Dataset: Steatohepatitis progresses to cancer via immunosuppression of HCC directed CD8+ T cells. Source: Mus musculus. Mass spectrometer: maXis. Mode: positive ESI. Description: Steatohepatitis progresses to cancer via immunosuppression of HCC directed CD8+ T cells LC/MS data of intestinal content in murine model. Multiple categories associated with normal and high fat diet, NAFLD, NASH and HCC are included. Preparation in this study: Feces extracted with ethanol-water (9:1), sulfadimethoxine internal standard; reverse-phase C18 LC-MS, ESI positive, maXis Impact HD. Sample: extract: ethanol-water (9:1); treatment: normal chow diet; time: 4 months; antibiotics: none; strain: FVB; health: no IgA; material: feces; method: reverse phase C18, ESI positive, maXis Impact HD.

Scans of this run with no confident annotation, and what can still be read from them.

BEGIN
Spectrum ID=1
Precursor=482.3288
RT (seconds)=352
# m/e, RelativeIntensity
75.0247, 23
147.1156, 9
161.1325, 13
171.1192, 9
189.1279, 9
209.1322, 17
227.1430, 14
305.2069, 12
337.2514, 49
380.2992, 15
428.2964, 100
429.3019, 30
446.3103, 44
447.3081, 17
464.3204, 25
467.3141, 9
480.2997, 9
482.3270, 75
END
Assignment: Tentatively CSCCNC(=O)CCC(C)C1CCC2C3C(O)CC4CC(O)CCC4(C)C3CC(O)C12C or a related isomer (C27H47NO4S, [M+H]+). Likely class: Steroids and steroid derivatives.
Ranked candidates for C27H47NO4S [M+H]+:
  CSCCNC(=O)CCC(C)C1CCC2C3C(O)CC4CC(O)CCC4(C)C3CC(O)C12C, p=0.41
  CSCCNC(=O)CCC(C)C1CCC2C3C(O)C(O)C4CC(O)CCC4(C)C3CCC12C, p=0.12
  not listed, p=0.47
Fragment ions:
  482.3270 C27H48NO4S+ precursor
  464.3204 C27H46NO3S+ (loss of H2O)
  428.2964 C27H42NOS+ (loss of 3 H2O)
  380.2992 C23H42NOS+
  337.2514 C24H33O+
  227.1430 C16H19O+
  209.1322 C16H17+
  189.1279 C13H17O+
  171.1192 C10H19S+
  161.1325 C12H17+

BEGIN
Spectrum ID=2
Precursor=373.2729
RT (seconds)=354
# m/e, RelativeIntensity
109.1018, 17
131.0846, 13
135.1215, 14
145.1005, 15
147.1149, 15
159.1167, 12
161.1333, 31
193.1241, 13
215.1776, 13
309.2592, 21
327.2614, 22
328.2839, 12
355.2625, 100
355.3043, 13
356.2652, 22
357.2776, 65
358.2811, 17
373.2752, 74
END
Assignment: Ion formula C24H37O3+; adduct and structure open.

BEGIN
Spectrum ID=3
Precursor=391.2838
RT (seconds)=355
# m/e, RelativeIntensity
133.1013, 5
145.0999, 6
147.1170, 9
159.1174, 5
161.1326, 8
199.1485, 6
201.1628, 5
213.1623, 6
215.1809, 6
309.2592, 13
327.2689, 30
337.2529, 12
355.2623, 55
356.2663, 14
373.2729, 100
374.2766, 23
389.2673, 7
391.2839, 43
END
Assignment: [M+H]+ of C24H38O4; best candidate, uncertain: 12-Ketolithocholic acid, CC(CCC(=O)O)C1CCC2C3CCC4CC(O)CCC4(C)C3CC(=O)C12C. Likely class: Steroids and steroid derivatives.
Ranked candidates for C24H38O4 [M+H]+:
  12-Ketolithocholic acid, CC(CCC(=O)O)C1CCC2C3CCC4CC(O)CCC4(C)C3CC(=O)C12C, p=0.53
  CC(CCC(=O)O)C1CCC2C3CCC4CCCCC4(C)C3C(=O)C(O)C12C, p=0.07
  3beta-Hydroxy-11-oxo-5beta-cholan-24-oic Acid, CC(CCC(=O)O)C1CCC2C3CCC4CC(O)CCC4(C)C3C(=O)CC12C, p=0.04
  3a,7k-chenodeoxy-cholic-acid, CC(CCC(=O)O)C1CCC2C3C(=O)CC4CC(O)CCC4(C)C3CCC12C, p=0.04
  7beta-Hydroxy-12-oxo-5beta-cholan-24-oic Acid, CC(CCC(=O)O)C1CCC2C3C(O)CC4CCCCC4(C)C3CC(=O)C12C, p=0.04
  not listed, p=0.28
Fragment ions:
  391.2839 C24H39O4+ precursor
  373.2729 C24H37O3+ (loss of H2O)
  355.2623 C24H35O2+ (loss of 2 H2O)
  337.2529 C24H33O+ (loss of 3 H2O)
  327.2689 C23H35O+ (loss of CH2O2 + H2O)
  201.1628 C15H21+
  199.1485 C15H19+
  161.1326 C12H17+
  159.1174 C12H15+
  147.1170 C11H15+
  133.1013 C10H13+

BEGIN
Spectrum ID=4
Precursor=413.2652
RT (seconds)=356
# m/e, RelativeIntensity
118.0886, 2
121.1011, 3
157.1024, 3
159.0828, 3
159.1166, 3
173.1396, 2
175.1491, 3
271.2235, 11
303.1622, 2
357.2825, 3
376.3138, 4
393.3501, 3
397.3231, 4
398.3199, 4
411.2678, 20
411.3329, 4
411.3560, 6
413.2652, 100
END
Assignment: Best ion formula, uncertain: C24H38NaO4+. Another ion of the same compound would help confirm this.

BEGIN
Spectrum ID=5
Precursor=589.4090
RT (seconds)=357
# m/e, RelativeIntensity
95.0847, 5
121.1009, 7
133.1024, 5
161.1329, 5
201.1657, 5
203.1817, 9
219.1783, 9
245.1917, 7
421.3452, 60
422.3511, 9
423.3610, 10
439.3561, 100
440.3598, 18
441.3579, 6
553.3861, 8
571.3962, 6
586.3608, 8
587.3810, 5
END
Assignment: C35H57O7+; most likely C35H56O7 as [M+H]+. No structure assigned.
Fragment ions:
  439.3561 C30H47O2+
  423.3610 C30H47O+
  421.3452 C30H45O+
  161.1329 C12H17+
  121.1009 C9H13+
  95.0847 C7H11+

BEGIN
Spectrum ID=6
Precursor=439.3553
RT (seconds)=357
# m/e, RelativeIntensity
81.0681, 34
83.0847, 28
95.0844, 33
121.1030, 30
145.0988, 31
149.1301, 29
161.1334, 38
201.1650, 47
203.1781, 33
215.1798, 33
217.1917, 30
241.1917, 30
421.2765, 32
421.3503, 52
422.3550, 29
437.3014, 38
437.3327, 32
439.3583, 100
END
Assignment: Ion formula C30H47O2+; adduct and structure open. A better scan would help confirm this.

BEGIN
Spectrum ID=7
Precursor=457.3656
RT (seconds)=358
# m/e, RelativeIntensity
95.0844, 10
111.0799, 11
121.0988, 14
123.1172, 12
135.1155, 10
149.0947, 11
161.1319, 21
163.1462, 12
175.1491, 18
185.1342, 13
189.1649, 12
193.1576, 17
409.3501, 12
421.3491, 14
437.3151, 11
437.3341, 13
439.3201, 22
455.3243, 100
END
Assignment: Best ion formula, uncertain: C30H49O3+. A better scan would help confirm this.

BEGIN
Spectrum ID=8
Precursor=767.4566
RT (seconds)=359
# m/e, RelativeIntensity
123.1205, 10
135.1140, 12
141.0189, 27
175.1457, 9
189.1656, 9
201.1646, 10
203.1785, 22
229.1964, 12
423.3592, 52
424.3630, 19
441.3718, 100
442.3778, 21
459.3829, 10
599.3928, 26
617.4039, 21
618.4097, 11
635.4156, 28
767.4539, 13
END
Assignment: Ion formula C41H67O13+; adduct and structure open. A better scan would help confirm this.
Fragment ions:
  767.4539 C41H67O13+ precursor
  635.4156 C36H59O9+
  617.4039 C36H57O8+
  599.3928 C36H55O7+
  459.3829 C30H51O3+
  441.3718 C30H49O2+
  203.1785 C15H23+
  201.1646 C15H21+
  141.0189 C6H5O4+

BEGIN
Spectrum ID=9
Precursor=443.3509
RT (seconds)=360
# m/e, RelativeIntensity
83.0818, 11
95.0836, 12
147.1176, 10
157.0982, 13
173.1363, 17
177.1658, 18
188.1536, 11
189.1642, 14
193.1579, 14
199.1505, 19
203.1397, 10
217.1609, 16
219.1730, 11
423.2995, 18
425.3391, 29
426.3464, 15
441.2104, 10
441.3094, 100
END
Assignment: Ion formula C29H47O3+; adduct and structure open. A better scan would help confirm this. Much of the strong signal is not assigned to this ion.

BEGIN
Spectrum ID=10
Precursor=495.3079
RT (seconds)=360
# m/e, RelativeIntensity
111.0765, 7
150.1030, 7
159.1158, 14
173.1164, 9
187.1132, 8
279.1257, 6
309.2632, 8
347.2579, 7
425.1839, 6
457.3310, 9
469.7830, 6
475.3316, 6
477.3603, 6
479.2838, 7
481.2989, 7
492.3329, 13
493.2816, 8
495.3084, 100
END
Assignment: Ion formula C29H44NaO5+; adduct and structure open. Another ion of the same compound would help confirm this.

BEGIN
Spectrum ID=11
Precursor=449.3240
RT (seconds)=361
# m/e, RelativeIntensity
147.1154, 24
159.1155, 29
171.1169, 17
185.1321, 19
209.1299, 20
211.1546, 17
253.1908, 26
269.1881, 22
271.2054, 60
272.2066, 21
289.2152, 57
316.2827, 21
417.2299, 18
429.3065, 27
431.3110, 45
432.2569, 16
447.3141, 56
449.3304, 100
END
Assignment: Fragments with one fitting formula: 171.1169 C13H15+.

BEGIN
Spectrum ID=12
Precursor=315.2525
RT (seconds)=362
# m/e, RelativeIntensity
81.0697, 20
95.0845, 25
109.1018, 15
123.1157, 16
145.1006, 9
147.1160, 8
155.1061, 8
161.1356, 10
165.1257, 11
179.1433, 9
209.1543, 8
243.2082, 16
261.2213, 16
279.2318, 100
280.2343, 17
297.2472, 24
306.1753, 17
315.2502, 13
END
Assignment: Ion formula C18H35O4+; adduct and structure open. A better scan would help confirm this.
Fragment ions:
  315.2502 C18H35O4+ precursor
  279.2318 C18H31O2+ (loss of 2 H2O)
  261.2213 C18H29O+ (loss of 3 H2O)
  155.1061 C9H15O2+
  147.1160 C11H15+
  145.1006 C11H13+
  109.1018 C8H13+
  95.0845 C7H11+
  81.0697 C6H9+

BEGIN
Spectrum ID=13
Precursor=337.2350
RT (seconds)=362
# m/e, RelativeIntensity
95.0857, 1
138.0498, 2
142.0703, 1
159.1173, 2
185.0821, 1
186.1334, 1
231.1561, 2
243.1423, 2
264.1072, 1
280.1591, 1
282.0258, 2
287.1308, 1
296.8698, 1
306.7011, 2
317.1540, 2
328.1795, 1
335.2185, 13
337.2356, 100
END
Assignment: Best ion formula, uncertain: C18H34NaO4+. Another ion of the same compound would help confirm this.

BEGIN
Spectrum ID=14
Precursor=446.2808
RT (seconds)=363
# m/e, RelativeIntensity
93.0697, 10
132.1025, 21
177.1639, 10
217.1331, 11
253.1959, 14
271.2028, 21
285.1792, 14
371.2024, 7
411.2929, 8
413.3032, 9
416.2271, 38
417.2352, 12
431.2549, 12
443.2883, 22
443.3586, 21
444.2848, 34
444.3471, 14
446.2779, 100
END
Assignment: Fragments with one fitting formula: 93.0697 C7H9+.

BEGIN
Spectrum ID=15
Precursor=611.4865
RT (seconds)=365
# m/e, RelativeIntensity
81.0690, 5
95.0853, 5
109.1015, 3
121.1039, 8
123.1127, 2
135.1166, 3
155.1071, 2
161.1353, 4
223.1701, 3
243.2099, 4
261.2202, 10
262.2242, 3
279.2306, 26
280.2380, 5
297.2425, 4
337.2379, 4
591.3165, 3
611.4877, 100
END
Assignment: Best ion formula, uncertain: C36H67O7+. A better scan would help confirm this.

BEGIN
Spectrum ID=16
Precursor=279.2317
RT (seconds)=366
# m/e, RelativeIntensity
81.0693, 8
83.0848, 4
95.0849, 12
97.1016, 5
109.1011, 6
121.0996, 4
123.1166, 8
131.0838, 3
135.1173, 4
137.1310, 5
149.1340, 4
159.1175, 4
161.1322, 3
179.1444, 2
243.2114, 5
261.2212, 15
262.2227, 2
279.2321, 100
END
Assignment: Probably FA 18:3, C18H30O2, as [M+H]+.
Fragment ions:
  279.2321 C18H31O2+ precursor
  261.2212 C18H29O+ (loss of H2O)
  243.2114 C18H27+ (loss of 2 H2O)
  161.1322 C12H17+
  135.1173 C10H15+
  123.1166 C9H15+
  109.1011 C8H13+
  97.1016 C7H13+
  95.0849 C7H11+
  83.0848 C6H11+
  81.0693 C6H9+

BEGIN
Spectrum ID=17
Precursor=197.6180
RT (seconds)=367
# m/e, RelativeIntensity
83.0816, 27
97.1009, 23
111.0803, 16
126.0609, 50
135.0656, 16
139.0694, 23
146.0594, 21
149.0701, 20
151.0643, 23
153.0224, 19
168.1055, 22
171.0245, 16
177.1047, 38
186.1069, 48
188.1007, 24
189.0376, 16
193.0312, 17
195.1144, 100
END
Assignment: No confident match or formula.

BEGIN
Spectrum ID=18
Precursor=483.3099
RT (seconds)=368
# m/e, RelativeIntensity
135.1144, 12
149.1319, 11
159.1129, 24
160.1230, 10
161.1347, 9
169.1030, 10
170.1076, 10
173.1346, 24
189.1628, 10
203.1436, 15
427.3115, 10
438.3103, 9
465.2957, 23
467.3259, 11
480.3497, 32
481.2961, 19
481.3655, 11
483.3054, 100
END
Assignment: Fragments with one fitting formula: 159.1129 C7H15N2O2+, 149.1319 C11H17+.

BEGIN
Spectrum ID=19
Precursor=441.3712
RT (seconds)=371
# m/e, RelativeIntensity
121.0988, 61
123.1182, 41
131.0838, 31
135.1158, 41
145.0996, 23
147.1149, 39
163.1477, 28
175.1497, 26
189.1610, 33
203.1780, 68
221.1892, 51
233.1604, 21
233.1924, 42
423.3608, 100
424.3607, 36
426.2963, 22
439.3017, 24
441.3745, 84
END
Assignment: Best ion formula, uncertain: C30H49O2+.

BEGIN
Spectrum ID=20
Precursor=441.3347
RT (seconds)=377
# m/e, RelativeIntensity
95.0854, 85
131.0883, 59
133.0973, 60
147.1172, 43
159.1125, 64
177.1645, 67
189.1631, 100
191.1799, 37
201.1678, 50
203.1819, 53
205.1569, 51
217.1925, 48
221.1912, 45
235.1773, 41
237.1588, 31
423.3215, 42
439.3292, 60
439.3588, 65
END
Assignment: Fragments with one fitting formula: 159.1125 C7H15N2O2+, 147.1172 C11H15+, 133.0973 C5H13N2O2+, 95.0854 C7H11+.

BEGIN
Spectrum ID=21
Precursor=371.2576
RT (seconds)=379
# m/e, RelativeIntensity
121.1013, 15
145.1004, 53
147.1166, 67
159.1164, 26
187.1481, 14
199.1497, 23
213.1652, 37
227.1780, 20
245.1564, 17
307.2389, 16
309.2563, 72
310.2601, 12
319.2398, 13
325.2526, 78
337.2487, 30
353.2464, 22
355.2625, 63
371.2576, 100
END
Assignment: Ion formula C24H35O3+; adduct and structure open.

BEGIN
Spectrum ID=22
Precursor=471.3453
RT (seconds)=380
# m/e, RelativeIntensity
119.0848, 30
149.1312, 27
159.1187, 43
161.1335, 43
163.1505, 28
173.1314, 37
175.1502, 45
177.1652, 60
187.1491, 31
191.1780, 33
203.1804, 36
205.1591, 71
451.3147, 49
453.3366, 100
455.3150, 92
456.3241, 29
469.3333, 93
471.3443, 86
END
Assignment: Ion formula C30H47O4+; adduct and structure open. A better scan would help confirm this.

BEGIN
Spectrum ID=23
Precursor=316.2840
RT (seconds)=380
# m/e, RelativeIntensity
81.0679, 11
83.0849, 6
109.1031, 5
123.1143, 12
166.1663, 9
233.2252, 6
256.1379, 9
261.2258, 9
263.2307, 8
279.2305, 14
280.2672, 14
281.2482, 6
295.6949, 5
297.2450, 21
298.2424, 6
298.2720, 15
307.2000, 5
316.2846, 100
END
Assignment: Best ion formula, uncertain: C18H38NO3+.

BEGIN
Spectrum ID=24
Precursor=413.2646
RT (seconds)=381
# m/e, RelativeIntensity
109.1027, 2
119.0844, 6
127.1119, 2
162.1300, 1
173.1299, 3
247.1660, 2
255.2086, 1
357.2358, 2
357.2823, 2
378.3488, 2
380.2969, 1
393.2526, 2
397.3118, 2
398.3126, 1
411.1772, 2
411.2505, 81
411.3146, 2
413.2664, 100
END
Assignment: Best ion formula, uncertain: C24H38NaO4+. A better scan would help confirm this.

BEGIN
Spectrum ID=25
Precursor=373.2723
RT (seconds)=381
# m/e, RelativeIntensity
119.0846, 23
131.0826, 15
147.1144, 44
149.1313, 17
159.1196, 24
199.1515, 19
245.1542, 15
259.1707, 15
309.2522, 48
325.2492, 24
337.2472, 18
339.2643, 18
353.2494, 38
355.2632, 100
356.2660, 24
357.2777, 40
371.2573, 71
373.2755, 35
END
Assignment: Ion formula C24H37O3+; adduct and structure open. A better scan would help confirm this.
